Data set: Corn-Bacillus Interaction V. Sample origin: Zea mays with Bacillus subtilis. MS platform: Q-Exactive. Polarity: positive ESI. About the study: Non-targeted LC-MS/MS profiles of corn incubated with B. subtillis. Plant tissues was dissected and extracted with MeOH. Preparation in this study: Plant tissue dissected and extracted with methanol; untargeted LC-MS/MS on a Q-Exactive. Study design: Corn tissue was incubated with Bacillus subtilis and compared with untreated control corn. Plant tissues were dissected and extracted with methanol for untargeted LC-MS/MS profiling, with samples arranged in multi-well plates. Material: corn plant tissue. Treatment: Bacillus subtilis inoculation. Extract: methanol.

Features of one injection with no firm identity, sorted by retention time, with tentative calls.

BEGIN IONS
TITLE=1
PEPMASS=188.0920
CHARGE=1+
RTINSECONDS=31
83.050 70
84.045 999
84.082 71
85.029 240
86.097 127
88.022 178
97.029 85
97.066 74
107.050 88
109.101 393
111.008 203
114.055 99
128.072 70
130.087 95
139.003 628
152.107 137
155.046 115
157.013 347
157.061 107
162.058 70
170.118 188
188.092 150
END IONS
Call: Tentative composition C8H14NO4+.

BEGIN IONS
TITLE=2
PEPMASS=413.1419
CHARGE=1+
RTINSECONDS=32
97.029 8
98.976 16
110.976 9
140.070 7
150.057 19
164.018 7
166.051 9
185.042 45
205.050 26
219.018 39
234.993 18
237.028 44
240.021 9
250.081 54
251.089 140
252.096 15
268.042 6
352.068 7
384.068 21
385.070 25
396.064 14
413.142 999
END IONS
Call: Likely formula C17H26O10 ([M+Na]+, ion C17H26NaO10+). (p = 0.86).
Assigned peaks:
- 97.029 C5H5O2+
- 185.042 C6H10NaO5+
- 205.050 C11H9O4+
- 250.081 C11H15NaO5+•
- 251.089 C11H16NaO5+
- 413.142 precursor

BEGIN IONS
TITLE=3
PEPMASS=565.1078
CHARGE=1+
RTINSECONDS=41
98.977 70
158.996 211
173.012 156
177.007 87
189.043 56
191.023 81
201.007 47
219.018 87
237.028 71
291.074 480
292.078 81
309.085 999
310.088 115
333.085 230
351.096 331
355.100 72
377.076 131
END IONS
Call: Formula candidates: C18H31O16P2+ (100% of fragment height).

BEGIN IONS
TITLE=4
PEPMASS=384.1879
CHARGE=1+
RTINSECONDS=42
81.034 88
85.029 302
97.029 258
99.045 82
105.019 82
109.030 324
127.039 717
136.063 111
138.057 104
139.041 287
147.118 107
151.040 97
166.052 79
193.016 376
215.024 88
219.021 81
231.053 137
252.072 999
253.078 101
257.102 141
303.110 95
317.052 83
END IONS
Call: Tentative composition C15H30NO10+. A better scan would help confirm this. (p = 0.62).
Assigned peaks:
- 81.034 C5H5O+
- 85.029 C4H5O2+
- 97.029 C5H5O2+
- 99.045 C5H7O2+
- 105.019 C3H5O4+
- 127.039 C6H7O3+
- 147.118 C11H15+
- 252.072 C8H14NO8+
- 257.102 C12H17O6+

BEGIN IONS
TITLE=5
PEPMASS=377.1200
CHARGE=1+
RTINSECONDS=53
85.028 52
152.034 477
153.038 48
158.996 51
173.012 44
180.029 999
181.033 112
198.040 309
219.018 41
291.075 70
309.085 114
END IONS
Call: Likely formula C14H17NO10 ([M+NH4]+, ion C14H21N2O10+). (p = 0.89).
Assigned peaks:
- 85.028 C4H5O2+
- 152.034 C7H6NO3+
- 180.029 C8H6NO4+
- 198.040 C8H8NO5+
Structure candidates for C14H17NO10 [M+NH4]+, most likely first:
- TRIBOA-glucoside, O=C1C(OC2OC(CO)C(O)C(O)C2O)Oc2cc(O)ccc2N1O, p=0.38
- Triglochinin, N#CC(OC1OC(CO)C(O)C(O)C1O)=C(C=CC(=O)O)CC(=O)O, p=0.03
- not listed, p=0.59

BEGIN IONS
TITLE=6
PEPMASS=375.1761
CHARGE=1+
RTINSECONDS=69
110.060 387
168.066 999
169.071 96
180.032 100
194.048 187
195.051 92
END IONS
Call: Formula candidates: C16H27N2O8+ (77% of fragment height).

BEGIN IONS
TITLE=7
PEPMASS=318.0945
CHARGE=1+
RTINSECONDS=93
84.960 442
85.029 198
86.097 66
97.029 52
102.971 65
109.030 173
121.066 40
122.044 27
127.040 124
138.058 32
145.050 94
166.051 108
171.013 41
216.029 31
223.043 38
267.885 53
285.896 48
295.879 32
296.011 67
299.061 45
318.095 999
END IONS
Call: Small ions: 97.029 C5H5O2+, 86.097 C5H12N+.

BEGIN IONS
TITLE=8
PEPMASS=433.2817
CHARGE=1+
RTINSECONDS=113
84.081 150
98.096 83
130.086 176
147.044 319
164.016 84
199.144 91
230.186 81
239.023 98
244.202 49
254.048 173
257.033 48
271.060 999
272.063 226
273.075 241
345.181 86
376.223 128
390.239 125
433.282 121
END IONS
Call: Small ions: 98.096 C6H12N+, 84.081 C5H10N+. Commonly read as 84.081 (lysine or pipecolate immonium), though other structures fit.
